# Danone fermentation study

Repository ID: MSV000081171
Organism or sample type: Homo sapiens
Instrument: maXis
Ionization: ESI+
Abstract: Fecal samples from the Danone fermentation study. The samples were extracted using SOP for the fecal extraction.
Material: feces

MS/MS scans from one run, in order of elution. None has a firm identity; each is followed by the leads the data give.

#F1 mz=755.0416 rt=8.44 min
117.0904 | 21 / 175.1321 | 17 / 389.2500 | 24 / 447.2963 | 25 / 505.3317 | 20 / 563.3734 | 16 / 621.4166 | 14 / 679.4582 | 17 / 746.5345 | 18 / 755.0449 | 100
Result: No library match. No confident formula.

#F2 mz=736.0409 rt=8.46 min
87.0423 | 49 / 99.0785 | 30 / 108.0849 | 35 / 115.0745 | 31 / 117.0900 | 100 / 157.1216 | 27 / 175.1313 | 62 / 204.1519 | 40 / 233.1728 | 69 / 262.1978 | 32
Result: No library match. No confident formula.

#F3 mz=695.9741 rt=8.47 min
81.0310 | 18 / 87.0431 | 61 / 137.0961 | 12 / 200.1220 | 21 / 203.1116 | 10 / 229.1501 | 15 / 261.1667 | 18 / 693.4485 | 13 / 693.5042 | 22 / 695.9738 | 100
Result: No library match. No confident formula. Low-mass fragments fit 137.0961 C9H13O+, 87.0431 C4H7O2+.

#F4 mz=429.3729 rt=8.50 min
149.0971 | 2 / 159.1160 | 2 C12H15+ / 173.1321 | 2 C13H17+ / 175.1118 | 5 C12H15O+ / 185.1315 | 2 C14H17+ / 393.3488 | 2 C29H45+ (loss of 2 H2O) / 411.3628 | 13 C29H47O+ (loss of H2O) / 412.3681 | 2 / 427.3051 | 3 / 429.3733 | 100 C29H49O2+ (precursor)
Result: C29H49O2+; most likely C29H48O2 as [M+H]+. No structure assigned. (p = 0.77).
Structure candidates for C29H48O2 [M+H]+, most likely first: CCC(CCC(C)C1CCC2C3C(=O)C=C4CC(O)CCC4(C)C3CCC12C)C(C)C, p=12%; CCC(CCC(C)C1CCC2C3C(C=O)=C4CC(O)CCC4(C)C3CCC12C)C(C)C, p=8%; Stigmastane-3,6-dione, CCC(CCC(C)C1CCC2C3CC(=O)C4CC(=O)CCC4(C)C3CCC12C)C(C)C, p=4%; none of these, p=76%

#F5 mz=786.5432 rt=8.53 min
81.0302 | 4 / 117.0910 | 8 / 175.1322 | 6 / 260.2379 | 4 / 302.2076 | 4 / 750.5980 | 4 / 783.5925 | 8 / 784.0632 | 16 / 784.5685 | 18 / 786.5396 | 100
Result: Tentative composition C46H77NO7P+. This scan alone may not settle the call.

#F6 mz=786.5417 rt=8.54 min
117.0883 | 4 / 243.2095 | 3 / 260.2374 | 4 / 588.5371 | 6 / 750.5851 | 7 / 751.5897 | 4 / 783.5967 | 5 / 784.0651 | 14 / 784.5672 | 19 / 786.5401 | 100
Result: Tentative composition C46H77NO7P+. This scan alone may not settle the call.

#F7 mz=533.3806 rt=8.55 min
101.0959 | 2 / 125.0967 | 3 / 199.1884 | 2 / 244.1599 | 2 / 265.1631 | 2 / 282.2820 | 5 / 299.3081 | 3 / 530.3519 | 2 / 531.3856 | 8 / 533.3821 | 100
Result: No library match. No confident formula. Low-mass fragments fit 125.0967 C8H13O+.

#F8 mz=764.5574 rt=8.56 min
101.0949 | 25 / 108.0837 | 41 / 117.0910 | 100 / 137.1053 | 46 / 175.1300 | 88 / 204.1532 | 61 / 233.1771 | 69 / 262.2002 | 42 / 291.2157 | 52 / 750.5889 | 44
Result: Tentative composition C44H79NO7P+. This scan alone may not settle the call.
